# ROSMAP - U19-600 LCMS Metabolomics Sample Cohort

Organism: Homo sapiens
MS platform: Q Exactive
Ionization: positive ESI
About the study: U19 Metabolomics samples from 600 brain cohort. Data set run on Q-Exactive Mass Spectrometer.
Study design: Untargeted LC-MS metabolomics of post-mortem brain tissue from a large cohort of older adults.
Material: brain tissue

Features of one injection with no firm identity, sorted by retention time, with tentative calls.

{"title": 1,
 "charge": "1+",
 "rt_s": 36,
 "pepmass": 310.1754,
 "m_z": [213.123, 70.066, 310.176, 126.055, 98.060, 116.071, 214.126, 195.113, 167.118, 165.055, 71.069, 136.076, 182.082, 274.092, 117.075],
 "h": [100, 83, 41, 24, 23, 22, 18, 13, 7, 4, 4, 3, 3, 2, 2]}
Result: [M+H]+ of C15H23N3O4; probably Pro-Pro-Pro, O=C(O)C1CCCN1C(=O)C1CCCN1C(=O)C1CCCN1 or a near isomer. Likely class: Polypeptides.
Structure candidates for C15H23N3O4 [M+H]+, most likely first: 0.78 Pro-Pro-Pro, O=C(O)C1CCCN1C(=O)C1CCCN1C(=O)C1CCCN1; 0.22 none of these
Peak assignments: 310.176 = C15H24N3O4+ (precursor); 213.123 = C10H17N2O3+; 195.113 = C10H15N2O2+; 167.118 = C9H15N2O+; 126.055 = C6H8NO2+; 116.071 = C5H10NO2+; 98.060 = C5H8NO+; 70.066 = C4H8N+

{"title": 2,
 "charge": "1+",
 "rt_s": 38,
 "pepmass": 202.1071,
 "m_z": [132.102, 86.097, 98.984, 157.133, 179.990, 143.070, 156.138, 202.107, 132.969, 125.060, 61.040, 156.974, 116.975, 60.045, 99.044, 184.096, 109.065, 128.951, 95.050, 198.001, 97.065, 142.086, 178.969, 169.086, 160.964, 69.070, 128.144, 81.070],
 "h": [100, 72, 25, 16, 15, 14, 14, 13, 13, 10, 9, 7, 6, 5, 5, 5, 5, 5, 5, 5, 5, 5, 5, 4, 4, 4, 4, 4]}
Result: C9H16NO4+; most likely C9H15NO4 as [M+H]+. No structure assigned. Likely class: Carboxylic acids and derivatives.
Peak assignments: 202.107 = C9H16NO4+ (precursor); 184.096 = C9H14NO3+; 143.070 = C7H11O3+; 142.086 = C7H12NO2+; 132.102 = C6H14NO2+; 125.060 = C7H9O2+; 109.065 = C7H9O+; 99.044 = C5H7O2+; 97.065 = C6H9O+; 95.050 = C6H7O+; 86.097 = C5H12N+; 60.045 = C2H6NO+

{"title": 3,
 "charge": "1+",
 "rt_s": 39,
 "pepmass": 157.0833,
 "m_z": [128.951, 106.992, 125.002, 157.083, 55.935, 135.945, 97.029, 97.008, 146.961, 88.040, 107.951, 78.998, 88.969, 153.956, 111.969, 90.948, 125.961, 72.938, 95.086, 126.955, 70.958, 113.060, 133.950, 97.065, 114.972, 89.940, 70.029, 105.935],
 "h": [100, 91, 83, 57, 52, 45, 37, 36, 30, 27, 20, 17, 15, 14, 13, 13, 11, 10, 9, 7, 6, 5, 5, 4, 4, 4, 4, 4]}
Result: Best ion formula, uncertain: C6H14NaO3+. This ion alone may not settle the call. Some main peaks are unassigned, so the spectrum may be mixed.

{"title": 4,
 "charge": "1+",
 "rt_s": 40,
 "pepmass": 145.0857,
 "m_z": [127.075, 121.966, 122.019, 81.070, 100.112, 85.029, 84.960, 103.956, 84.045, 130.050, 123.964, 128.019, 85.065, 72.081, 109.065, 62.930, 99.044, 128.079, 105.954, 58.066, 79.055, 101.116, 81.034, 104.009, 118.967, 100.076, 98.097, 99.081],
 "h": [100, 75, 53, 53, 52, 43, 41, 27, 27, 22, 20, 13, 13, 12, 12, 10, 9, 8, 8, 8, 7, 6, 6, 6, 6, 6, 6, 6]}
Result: C7H13O3+; most likely C7H12O3 as [M+H]+. No structure assigned. Some main peaks are unassigned, so the spectrum may be mixed.

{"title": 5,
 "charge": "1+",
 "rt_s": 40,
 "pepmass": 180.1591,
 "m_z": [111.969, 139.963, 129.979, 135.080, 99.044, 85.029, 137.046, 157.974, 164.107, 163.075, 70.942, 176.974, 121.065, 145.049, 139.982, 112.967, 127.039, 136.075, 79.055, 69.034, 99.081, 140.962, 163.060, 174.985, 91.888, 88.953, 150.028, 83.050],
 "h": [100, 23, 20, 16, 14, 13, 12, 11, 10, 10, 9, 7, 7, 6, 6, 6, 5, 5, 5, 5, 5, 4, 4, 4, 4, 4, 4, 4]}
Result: Likely inorganic or metal-containing ion. This scan alone may not settle the call.

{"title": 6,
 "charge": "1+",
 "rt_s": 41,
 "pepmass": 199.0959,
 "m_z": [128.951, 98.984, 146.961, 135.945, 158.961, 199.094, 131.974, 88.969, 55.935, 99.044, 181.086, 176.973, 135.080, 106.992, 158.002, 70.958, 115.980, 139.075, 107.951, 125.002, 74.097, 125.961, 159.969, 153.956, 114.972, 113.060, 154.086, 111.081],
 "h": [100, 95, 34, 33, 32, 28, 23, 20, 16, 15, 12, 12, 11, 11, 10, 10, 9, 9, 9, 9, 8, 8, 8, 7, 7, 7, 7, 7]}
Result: Composition C10H15O4+; not identified further. This scan alone may not settle the call. Some main peaks are unassigned, so the spectrum may be mixed.

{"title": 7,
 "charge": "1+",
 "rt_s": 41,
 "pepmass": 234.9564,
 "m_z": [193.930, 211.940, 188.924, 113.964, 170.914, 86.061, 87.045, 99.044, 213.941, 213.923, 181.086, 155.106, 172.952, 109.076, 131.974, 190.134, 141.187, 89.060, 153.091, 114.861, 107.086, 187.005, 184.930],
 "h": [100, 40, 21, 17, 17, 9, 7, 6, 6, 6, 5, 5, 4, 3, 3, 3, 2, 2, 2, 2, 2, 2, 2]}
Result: Likely inorganic or metal-containing ion.

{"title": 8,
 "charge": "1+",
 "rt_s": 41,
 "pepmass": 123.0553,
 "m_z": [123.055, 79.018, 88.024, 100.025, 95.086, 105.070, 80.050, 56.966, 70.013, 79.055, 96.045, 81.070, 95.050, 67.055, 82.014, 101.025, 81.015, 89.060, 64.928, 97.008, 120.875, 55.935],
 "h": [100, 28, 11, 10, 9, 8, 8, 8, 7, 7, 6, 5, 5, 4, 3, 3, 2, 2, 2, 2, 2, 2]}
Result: [M+H]+ of C6H6N2O, probably Nicotinamide, NC(=O)c1cccnc1.

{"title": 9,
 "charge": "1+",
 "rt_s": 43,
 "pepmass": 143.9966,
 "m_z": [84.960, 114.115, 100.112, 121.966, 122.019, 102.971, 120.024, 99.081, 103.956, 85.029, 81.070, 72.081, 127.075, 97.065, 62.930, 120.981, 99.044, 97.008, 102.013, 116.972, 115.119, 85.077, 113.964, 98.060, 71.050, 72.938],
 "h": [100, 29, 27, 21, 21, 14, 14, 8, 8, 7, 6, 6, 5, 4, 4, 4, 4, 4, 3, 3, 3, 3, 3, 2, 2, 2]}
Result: Likely inorganic or metal-containing ion. This scan alone may not settle the call.

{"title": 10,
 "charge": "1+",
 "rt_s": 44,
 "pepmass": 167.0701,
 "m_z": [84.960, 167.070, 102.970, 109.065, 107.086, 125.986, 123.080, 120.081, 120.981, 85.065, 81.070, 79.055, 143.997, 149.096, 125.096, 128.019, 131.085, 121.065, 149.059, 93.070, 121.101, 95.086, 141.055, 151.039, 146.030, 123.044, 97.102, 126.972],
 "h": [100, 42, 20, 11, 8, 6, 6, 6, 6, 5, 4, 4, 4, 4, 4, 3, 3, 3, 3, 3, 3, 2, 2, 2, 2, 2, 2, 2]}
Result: C9H11O3+; most likely C9H10O3 as [M+H]+. No structure assigned. Some main peaks are unassigned, so the spectrum may be mixed.

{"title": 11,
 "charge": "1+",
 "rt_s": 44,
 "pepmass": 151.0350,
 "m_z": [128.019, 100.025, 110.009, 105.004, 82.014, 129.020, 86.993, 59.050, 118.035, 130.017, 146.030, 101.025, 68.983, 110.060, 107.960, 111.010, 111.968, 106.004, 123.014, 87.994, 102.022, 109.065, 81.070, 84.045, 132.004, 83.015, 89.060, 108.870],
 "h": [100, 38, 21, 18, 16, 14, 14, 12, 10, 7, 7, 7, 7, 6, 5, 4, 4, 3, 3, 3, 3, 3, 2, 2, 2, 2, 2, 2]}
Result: Probably not a sample metabolite as such: magnesium adduct ion, MgC5H7N2O2+.

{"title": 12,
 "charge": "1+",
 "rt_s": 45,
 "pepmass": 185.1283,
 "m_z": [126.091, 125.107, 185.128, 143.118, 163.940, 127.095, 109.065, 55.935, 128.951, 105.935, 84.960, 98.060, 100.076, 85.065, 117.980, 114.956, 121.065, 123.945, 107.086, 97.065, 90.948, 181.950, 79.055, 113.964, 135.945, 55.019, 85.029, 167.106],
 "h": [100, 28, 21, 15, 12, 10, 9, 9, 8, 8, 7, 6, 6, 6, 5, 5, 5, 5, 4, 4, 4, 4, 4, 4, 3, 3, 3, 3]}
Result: C9H17N2O2+; most likely C9H16N2O2 as [M+H]+. No structure assigned.
Structure candidates for C9H16N2O2 [M+H]+, most likely first: 0.30 N-[3-(2-oxopyrrolidin-1-yl)propyl]acetamide, CC(=O)NCCCN1CCCC1=O; 0.70 none of these
Peak assignments: 185.128 = C9H17N2O2+ (precursor); 143.118 = C7H15N2O+; 126.091 = C7H12NO+; 125.107 = C7H13N2+; 121.065 = C8H9O+; 109.065 = C7H9O+; 107.086 = C8H11+; 100.076 = C5H10NO+; 98.060 = C5H8NO+; 97.065 = C6H9O+; 85.065 = C5H9O+

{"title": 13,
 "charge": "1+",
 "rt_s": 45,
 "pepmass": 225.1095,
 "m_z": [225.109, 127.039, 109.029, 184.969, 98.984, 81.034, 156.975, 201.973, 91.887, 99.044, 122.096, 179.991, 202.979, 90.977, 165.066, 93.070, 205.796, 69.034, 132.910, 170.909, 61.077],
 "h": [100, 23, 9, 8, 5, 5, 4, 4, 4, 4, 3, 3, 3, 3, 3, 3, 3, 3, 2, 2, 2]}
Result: C10H18NaO4+; most likely C10H18O4 as [M+Na]+. No structure assigned. This ion alone may not settle the call.
Peak assignments: 225.109 = C10H18NaO4+ (precursor); 127.039 = C6H7O3+; 109.029 = C6H5O2+; 99.044 = C5H7O2+; 93.070 = C7H9+; 81.034 = C5H5O+; 69.034 = C4H5O+

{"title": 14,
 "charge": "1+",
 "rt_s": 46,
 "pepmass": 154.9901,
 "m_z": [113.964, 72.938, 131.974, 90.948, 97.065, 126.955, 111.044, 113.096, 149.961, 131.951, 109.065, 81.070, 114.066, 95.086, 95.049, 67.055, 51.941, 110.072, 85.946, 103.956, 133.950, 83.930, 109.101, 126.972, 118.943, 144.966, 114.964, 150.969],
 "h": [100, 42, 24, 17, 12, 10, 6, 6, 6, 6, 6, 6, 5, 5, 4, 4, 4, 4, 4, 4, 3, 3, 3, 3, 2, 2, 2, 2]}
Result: Likely inorganic or metal-containing ion.

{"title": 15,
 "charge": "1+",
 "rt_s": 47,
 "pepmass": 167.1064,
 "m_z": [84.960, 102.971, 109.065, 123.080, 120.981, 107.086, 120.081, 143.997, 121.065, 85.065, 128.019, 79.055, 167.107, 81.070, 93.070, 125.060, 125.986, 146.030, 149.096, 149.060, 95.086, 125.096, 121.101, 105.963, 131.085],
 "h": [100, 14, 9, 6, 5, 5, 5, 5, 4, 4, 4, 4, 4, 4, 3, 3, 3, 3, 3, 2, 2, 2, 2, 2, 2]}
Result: C10H15O2+; most likely C10H14O2 as [M+H]+. No structure assigned. Some main peaks are unassigned, so the spectrum may be mixed.

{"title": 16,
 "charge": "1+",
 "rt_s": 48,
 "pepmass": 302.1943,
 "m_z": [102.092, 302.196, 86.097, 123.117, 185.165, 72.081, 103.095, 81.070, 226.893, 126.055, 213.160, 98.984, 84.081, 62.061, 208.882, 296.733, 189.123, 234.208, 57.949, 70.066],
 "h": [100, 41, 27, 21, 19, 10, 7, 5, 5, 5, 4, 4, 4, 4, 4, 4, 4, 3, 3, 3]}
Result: Best ion formula, uncertain: C15H28NO5+.
Structure candidates for C15H27NO5 [M+H]+, most likely first: 0.18 CC1(C)CC(OC(=O)CCC(=O)O)CC(C)(C)N1CCO; 0.05 CCON1C(C)(C)CC(OC(=O)CCC(=O)O)CC1(C)C; 0.77 none of these
Peak assignments: 302.196 = C15H28NO5+ (precursor); 126.055 = C6H8NO2+; 123.117 = C9H15+; 102.092 = C5H12NO+; 86.097 = C5H12N+; 84.081 = C5H10N+; 81.070 = C6H9+; 72.081 = C4H10N+

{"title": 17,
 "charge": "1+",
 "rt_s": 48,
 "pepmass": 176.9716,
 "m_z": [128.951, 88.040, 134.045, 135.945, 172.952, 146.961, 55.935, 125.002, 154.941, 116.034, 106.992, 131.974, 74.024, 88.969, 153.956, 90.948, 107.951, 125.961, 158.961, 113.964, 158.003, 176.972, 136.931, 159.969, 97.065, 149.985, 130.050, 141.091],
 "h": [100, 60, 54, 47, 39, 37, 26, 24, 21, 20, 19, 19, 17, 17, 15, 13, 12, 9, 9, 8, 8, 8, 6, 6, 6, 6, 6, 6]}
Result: Likely inorganic or metal-containing ion.

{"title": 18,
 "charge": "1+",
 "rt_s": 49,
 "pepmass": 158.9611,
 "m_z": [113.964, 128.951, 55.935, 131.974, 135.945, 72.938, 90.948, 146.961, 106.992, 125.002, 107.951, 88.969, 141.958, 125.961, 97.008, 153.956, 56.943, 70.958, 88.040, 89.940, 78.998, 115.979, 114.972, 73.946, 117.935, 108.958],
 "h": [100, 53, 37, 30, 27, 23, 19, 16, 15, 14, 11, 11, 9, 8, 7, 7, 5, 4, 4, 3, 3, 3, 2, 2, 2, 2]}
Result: Likely inorganic or metal-containing ion.

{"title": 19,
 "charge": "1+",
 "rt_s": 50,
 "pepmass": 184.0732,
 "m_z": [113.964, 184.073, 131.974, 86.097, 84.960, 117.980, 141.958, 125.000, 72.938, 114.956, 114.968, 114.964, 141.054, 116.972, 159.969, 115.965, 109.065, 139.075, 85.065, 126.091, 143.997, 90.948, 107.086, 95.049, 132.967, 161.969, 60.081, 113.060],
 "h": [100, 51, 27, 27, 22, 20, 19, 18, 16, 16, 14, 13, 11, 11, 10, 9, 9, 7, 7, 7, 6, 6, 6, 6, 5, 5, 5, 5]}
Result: Composition C5H15NO4P+; not identified further. Some main peaks are unassigned, so the spectrum may be mixed.
